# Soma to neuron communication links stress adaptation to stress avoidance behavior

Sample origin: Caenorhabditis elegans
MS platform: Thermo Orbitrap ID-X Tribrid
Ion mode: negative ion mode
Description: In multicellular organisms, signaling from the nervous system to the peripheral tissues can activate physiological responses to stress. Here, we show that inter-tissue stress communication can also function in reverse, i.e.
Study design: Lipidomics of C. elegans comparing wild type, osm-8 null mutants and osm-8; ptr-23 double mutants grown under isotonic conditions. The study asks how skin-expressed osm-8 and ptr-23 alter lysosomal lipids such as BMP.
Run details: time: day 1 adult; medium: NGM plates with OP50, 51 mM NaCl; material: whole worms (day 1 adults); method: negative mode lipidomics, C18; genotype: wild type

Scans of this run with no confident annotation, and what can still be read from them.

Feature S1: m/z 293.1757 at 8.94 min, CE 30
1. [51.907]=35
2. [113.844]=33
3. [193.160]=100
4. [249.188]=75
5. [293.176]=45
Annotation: Likely formula C17H26O4 ([M-H]-, ion C17H25O4-).

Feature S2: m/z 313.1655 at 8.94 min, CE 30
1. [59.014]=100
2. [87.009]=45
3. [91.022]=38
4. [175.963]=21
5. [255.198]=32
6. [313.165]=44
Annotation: Tentative composition C16H25O6-. A better scan would help confirm this. Estimated probability 0.88. The spectrum may be mixed.
Assigned peaks: m/z 313.165 C16H25O6- (precursor); m/z 87.009 C3H3O3-; m/z 59.014 C2H3O2-

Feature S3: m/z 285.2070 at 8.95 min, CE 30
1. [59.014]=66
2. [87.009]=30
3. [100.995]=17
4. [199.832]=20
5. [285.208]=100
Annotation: Tentative composition C16H29O4-. Estimated probability 0.69. The spectrum may be mixed.
Assigned peaks: m/z 285.208 C16H29O4- (precursor); m/z 87.009 C3H3O3-; m/z 59.014 C2H3O2-

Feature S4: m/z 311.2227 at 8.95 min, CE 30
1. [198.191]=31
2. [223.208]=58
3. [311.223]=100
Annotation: Ion formula C18H31O4-; adduct and structure open. A better scan would help confirm this. The spectrum may be mixed.

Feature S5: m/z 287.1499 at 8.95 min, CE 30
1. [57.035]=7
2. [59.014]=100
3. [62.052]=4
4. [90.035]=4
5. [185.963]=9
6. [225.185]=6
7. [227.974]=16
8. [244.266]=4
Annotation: Tentative composition C14H23O6-. Estimated probability 0.57. The spectrum may be mixed.
Assigned peaks: m/z 59.014 C2H3O2-; m/z 57.035 C3H5O-

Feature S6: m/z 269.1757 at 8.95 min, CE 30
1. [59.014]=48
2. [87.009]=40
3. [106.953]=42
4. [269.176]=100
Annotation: Tentative composition C15H25O4-. Estimated probability 0.87. The spectrum may be mixed.
Assigned peaks: m/z 269.176 C15H25O4- (precursor); m/z 87.009 C3H3O3-; m/z 59.014 C2H3O2-

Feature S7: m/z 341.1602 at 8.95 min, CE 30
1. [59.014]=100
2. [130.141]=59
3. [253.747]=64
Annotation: Tentative composition C17H25O7-. The spectrum may be mixed.

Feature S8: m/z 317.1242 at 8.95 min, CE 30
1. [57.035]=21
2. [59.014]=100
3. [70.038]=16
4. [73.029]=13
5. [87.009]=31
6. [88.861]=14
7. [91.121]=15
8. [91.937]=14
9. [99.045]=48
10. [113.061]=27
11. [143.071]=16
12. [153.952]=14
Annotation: Tentative composition C14H21O8-. Estimated probability 0.57. The spectrum may be mixed.
Assigned peaks: m/z 143.071 C7H11O3-; m/z 113.061 C6H9O2-; m/z 99.045 C5H7O2-; m/z 87.009 C3H3O3-; m/z 73.029 C3H5O2-; m/z 59.014 C2H3O2-; m/z 57.035 C3H5O-

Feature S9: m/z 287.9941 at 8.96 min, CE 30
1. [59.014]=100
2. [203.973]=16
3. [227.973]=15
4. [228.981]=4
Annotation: Losses from the precursor: C2H4O2 to 227.973. Formula candidates: C8H8N3O5P2- (100% of fragment height); C6H11NO8PS- (100% of fragment height). If right, neutral C8H9N3O5P2, [M-H]-. Under C8H8N3O5P2-: fragment formulas: 227.973 C6H4N3O3P2-, 203.973 C4H4N3O3P2-, 59.014 C2H3O2-.

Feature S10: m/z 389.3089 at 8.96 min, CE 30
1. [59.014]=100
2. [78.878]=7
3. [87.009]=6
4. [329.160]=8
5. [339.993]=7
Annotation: Formula candidates: C22H45O3S- (61% of fragment height). The spectrum may be mixed.

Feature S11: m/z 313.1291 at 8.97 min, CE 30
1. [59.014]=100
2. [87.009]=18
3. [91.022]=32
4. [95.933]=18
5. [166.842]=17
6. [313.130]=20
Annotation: Tentative composition C15H21O7-. A better scan would help confirm this. Estimated probability 0.83. The spectrum may be mixed.
Assigned peaks: m/z 313.130 C15H21O7- (precursor); m/z 87.009 C3H3O3-; m/z 59.014 C2H3O2-

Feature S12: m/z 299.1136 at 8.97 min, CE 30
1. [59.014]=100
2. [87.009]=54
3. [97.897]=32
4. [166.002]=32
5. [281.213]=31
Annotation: Tentative composition C14H19O7-. Estimated probability 0.71. The spectrum may be mixed.
Assigned peaks: m/z 87.009 C3H3O3-; m/z 59.014 C2H3O2-

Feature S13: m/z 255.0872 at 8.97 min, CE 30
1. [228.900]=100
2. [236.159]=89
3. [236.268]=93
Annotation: Ion formula C12H15O6-; adduct and structure open. A better scan would help confirm this. The spectrum may be mixed.

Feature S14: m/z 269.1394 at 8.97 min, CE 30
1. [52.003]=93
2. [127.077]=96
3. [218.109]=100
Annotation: Tentative composition C14H21O5-. A better scan would help confirm this. The spectrum may be mixed.

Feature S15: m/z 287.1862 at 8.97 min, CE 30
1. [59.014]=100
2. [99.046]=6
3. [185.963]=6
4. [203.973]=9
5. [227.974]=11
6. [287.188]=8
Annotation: Tentative composition C15H27O5-. Another ion of the same compound would help confirm this. Estimated probability 0.81. The spectrum may be mixed.
Assigned peaks: m/z 287.188 C15H27O5- (precursor); m/z 99.046 C5H7O2-; m/z 59.014 C2H3O2-

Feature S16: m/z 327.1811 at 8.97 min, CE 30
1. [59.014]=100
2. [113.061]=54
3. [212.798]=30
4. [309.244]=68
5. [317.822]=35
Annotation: Tentative composition C17H27O6-. Estimated probability 0.64. The spectrum may be mixed.
Assigned peaks: m/z 113.061 C6H9O2-; m/z 59.014 C2H3O2-

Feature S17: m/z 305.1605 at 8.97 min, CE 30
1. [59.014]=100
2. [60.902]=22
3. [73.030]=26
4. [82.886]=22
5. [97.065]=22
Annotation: Tentative composition C14H25O7-. Estimated probability 0.52.
Assigned peaks: m/z 97.065 C6H9O-; m/z 73.030 C3H5O2-; m/z 59.014 C2H3O2-

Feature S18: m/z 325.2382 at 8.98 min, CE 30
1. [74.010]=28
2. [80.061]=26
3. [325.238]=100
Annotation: Tentative composition C19H33O4-. A better scan would help confirm this. The spectrum may be mixed.

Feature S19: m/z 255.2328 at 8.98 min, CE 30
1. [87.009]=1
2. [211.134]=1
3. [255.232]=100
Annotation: Tentative composition C16H31O2-. A better scan would help confirm this.

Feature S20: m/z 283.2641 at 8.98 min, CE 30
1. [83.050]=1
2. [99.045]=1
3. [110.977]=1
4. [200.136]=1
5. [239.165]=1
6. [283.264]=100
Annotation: Tentative composition C18H35O2-. May be an in-source fragment.

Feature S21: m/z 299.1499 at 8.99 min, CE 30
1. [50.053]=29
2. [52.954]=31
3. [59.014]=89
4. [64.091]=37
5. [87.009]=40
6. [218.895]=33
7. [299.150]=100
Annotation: Ion formula C15H23O6-; adduct and structure open. A better scan would help confirm this. The spectrum may be mixed.

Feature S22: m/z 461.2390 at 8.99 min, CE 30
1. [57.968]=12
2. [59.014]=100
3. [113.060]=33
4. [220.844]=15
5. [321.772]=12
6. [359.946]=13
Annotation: Tentative composition C22H37O10-. Estimated probability 0.78. The spectrum may be mixed.
Assigned peaks: m/z 113.060 C6H9O2-; m/z 59.014 C2H3O2-
